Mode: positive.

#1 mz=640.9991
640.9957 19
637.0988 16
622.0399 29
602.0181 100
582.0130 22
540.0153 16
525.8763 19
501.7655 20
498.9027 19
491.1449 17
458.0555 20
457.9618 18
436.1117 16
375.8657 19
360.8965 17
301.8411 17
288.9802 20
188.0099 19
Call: Likely inorganic or metal-containing ion. tR 0.1 min.

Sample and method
Species named by the depositors: Mus musculus
Acquired on: maXis
Preparation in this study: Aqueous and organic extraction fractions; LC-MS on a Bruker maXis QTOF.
Material: chow diet
Extract: aqueous
Project: Mouse dataset
Keywords: Mouse
Repository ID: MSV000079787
